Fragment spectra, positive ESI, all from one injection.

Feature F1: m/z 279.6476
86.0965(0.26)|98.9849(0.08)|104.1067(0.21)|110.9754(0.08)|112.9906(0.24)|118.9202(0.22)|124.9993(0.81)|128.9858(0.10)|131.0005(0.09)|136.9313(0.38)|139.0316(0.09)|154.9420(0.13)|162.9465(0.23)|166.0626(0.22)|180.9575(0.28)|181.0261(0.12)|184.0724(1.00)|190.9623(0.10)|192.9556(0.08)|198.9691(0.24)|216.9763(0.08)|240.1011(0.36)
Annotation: No confident formula. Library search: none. Retention time: 6.2 min.

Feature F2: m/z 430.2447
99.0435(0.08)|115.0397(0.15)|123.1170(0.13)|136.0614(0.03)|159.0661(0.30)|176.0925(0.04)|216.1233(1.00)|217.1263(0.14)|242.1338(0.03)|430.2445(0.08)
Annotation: [M+H]+ of C21H35NO8, probably COC(=O)CCC(=O)OCCN1C(C)(C)CC(OC(=O)CCC(=O)OC)CC1(C)C. Retention time: 3.4 min.
Peaks: 99.0435: C5H7O2+ | 115.0397: C5H7O3+ | 123.1170: C9H15+ | 176.0925: C7H14NO4+ | 216.1233: C10H18NO4+ | 430.2445: precursor
Candidates for C21H35NO8 [M+H]+, with the chance of each: 0.78 COC(=O)CCC(=O)OCCN1C(C)(C)CC(OC(=O)CCC(=O)OC)CC1(C)C | 0.22 not listed

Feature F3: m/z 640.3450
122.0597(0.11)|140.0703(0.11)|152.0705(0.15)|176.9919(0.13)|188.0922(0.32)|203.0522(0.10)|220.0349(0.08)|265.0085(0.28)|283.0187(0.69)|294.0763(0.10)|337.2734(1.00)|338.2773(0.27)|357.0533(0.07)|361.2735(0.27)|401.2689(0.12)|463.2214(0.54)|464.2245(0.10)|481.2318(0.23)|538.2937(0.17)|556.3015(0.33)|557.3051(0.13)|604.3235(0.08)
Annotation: Tentative composition C29H55NO12P+. Retention time: 6.1 min.
Peaks: 122.0597: C7H8NO+ | 140.0703: C7H10NO2+ | 152.0705: C8H10NO2+ | 188.0922: C8H14NO4+ | 294.0763: C17H12NO4+ | 337.2734: C21H37O3+ | 361.2735: C23H37O3+ | 538.2937: C28H45NO7P+ | 556.3015: C28H47NO8P+ | 604.3235: C29H51NO10P+
Candidates for C29H54NO12P [M+H]+, with the chance of each: 0.26 CCCCCC=CCC=CCCCCCCCC(=O)OCC(O)COP(=O)(O)OCCNCC1(O)OCC(O)C(O)C1O | 0.17 CCCCCC=CCC=CCCCCCCCC(=O)OC(CO)COP(=O)(O)OCCNCC1(O)OCC(O)C(O)C1O | 0.06 Hexosyl LPE 18:2, CCCCCC=CCC=CCCCCCCCC(=O)OC(CO)COP(=O)(O)OCCNC1OC(CO)C(O)C(O)C1O | 0.51 not listed

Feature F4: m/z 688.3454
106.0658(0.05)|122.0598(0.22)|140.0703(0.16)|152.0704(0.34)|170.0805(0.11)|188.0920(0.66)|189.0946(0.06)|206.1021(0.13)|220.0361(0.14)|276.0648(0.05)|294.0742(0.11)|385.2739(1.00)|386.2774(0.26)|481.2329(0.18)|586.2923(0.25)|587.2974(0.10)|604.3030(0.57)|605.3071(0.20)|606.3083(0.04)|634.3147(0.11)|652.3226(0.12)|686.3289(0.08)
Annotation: [M+H]+ of C33H54NO12P; a weak lead is CCC=CCC=CCC=CCC=CCC=CCC=CCCC(=O)OC(CO)COP(=O)(O)OCCNCC1(O)OCC(O)C(O)C1O or something close to it. Retention time: 6.1 min.
Peaks: 106.0658: C7H8N+ | 122.0598: C7H8NO+ | 140.0703: C7H10NO2+ | 152.0704: C8H10NO2+ | 170.0805: C8H12NO3+ | 188.0920: C8H14NO4+ | 206.1021: C8H16NO5+ | 220.0361: C7H11NO5P+ | 276.0648: C17H10NO3+ | 294.0742: C10H17NO7P+ | 385.2739: C25H37O3+ | 481.2329: C25H38O7P+ | 586.2923: C32H45NO7P+ | 604.3030: C32H47NO8P+ | 634.3147: C33H49NO9P+ | 652.3226: C33H51NO10P+
Candidates for C33H54NO12P [M+H]+, with the chance of each: 0.37 CCC=CCC=CCC=CCC=CCC=CCC=CCCC(=O)OC(CO)COP(=O)(O)OCCNCC1(O)OCC(O)C(O)C1O | 0.33 CCC=CCC=CCC=CCC=CCC=CCC=CCCC(=O)OCC(O)COP(=O)(O)OCCNCC1(O)OCC(O)C(O)C1O | 0.30 not listed

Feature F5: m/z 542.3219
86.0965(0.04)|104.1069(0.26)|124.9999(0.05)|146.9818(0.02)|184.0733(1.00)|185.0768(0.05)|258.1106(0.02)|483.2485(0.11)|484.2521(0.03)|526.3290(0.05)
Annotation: Likely the lipid LPC 20:5 (C28H48NO7P, [M+H]+). Retention time: 6.3 min.
Peaks: 86.0965: C5H12N+ | 104.1069: C5H14NO+ | 124.9999: C2H6O4P+ | 184.0733: C5H15NO4P+

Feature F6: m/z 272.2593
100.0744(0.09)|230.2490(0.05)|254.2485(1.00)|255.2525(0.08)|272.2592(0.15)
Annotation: Likely formula C16H33NO2 ([M+H]+, ion C16H34NO2+). Retention time: 5.4 min.
Peaks: 254.2485: C16H32NO+ | 272.2592: precursor
Candidates for C16H33NO2 [M+H]+, with the chance of each: 0.11 CCCCCCCCCCCCN1CCOC(O)C1 (in silico) | 0.89 not listed

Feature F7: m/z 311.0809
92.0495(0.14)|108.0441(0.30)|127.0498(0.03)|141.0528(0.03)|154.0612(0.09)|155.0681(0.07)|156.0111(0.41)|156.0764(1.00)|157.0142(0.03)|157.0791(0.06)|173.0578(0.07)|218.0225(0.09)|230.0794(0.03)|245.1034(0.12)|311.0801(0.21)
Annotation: [M+H]+ of C12H14N4O4S, probably Sulfadimethoxine, COc1cc(NS(=O)(=O)c2ccc(N)cc2)nc(OC)n1. Retention time: 3.9 min.
Peaks: 92.0495: C6H6N+ | 108.0441: C6H6NO+ | 154.0612: C6H8N3O2+ | 156.0111: C6H6NO2S+ | 156.0764: C6H10N3O2+ | 218.0225: C6H8N3O4S+ | 245.1034: C12H13N4O2+ | 311.0801: precursor
Candidates for C12H14N4O4S [M+H]+, with the chance of each: 0.79 Sulfadimethoxine, COc1cc(NS(=O)(=O)c2ccc(N)cc2)nc(OC)n1 | 0.09 sulphamoprine, COc1cc(OC)nc(NS(=O)(=O)c2ccc(N)cc2)n1 | 0.05 Sulfadoxine, COc1ncnc(NS(=O)(=O)c2ccc(N)cc2)c1OC | 0.07 not listed

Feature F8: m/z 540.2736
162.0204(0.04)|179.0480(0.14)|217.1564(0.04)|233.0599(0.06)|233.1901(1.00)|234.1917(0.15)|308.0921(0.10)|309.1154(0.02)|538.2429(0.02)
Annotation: Likely formula C26H41N3O7S ([M+H]+, ion C26H42N3O7S+). Class: Carboxylic acids and derivatives. Retention time: 4.8 min.
Peaks: 179.0480: C5H11N2O3S+ | 233.1901: C16H25O+

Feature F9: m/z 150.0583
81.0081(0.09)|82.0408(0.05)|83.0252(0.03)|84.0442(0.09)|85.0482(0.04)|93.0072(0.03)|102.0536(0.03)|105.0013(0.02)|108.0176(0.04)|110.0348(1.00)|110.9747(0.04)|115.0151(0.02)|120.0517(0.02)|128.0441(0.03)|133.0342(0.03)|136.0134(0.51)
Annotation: Tentative composition C5H12NO2S+. Some main peaks are unassigned, so the spectrum may be mixed. Retention time: 0.3 min.

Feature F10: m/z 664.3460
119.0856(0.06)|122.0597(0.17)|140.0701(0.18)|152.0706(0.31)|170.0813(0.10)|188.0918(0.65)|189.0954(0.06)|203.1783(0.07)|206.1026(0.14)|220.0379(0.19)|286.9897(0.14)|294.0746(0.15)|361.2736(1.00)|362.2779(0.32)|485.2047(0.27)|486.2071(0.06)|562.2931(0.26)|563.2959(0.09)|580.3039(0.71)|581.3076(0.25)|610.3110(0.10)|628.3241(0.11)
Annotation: Likely formula C31H54NO12P ([M+H]+, ion C31H55NO12P+). Retention time: 6.1 min.
Peaks: 119.0856: C9H11+ | 122.0597: C7H8NO+ | 140.0701: C7H10NO2+ | 152.0706: C8H10NO2+ | 170.0813: C8H12NO3+ | 188.0918: C8H14NO4+ | 206.1026: C8H16NO5+ | 294.0746: C10H17NO7P+ | 361.2736: C23H37O3+ | 562.2931: C30H45NO7P+ | 580.3039: C30H47NO8P+ | 628.3241: C31H51NO10P+
Candidates for C31H54NO12P [M+H]+, with the chance of each: 0.13 CCCCCC=CCC=CCC=CCC=CCCCC(=O)OC(CO)COP(=O)(O)OCCNCC1(O)OCC(O)C(O)C1O (in silico) | 0.06 CCCCCC=CCC=CCC=CCC=CCCCC(=O)OCC(O)COP(=O)(O)OCCNCC1(O)OCC(O)C(O)C1O (in silico) | 0.81 not listed

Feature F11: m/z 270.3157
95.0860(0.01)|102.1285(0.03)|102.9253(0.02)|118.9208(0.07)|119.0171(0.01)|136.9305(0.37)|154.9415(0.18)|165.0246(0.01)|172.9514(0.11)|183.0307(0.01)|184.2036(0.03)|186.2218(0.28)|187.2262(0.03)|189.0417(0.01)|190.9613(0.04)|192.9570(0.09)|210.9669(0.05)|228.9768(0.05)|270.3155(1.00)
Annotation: The ion is C18H40N+. A better scan would help confirm this. Retention time: 6.2 min.

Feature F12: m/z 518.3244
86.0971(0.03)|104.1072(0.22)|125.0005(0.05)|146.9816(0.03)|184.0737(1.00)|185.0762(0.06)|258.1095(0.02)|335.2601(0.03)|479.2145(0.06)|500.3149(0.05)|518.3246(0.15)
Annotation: Likely formula C26H48NO7P ([M+H]+, ion C26H49NO7P+). Retention time: 6.0 min.
Peaks: 104.1072: C5H14NO+ | 125.0005: C2H6O4P+ | 184.0737: C5H15NO4P+ | 500.3149: C26H47NO6P+ | 518.3246: precursor

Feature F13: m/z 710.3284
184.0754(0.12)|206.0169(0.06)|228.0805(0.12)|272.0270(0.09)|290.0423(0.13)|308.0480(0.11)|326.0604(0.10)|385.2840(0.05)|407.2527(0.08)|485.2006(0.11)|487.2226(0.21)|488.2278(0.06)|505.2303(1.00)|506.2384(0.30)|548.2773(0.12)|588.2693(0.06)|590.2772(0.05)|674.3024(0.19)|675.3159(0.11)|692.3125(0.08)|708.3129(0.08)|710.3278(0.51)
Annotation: [M+Na]+ of C33H54NO12P; a weak lead is CCC=CCC=CCC=CCC=CCC=CCC=CCCC(=O)OC(CO)COP(=O)(O)OCCNCC1(O)OCC(O)C(O)C1O or something close to it. This ion alone may not settle the call. Retention time: 6.1 min.
Peaks: 184.0754: C12H10NO+ | 228.0805: C17H10N+ | 385.2840: C20H43NaO3P+ | 407.2527: C18H41NaO6P+ | 487.2226: C25H37NaO6P+ | 505.2303: C26H35NO9+• | 506.2384: C26H36NO9+ | 548.2773: C29H43NO7P+ | 588.2693: C29H44NNaO8P+ | 710.3278: precursor

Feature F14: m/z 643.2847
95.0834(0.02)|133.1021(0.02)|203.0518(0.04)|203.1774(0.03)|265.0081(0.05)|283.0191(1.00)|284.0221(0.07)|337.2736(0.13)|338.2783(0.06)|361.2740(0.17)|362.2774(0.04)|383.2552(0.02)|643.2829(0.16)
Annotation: Likely the lipid LPI 20:4 (C29H49O12P, [M+Na]+). Retention time: 6.0 min.
Peaks: 265.0081: C6H11NaO8P+ | 283.0191: C6H13NaO9P+ | 337.2736: C21H37O3+ | 361.2740: C23H37O3+ | 643.2829: precursor

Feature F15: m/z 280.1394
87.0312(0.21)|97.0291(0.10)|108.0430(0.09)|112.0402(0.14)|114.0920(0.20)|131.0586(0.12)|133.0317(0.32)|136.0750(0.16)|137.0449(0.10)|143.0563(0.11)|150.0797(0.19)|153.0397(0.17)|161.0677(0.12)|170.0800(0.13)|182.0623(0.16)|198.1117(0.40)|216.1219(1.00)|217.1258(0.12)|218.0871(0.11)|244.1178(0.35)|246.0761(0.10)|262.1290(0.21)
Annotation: Tentative composition C11H22NO7+. Retention time: 0.3 min.

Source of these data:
Sample origin: Mus musculus
Instrument: maXis
Preparation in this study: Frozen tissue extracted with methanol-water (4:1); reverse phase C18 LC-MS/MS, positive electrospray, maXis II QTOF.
Run details: material: liver; sex: male; extract: methanol-water (4:1); medium: normal chow; treatment: gavage of labeled Leu-CA; latitude and longitude as deposited: 32.88 N, 117.23 W; method: C18 reverse phase, ESI positive, maXis II
Project: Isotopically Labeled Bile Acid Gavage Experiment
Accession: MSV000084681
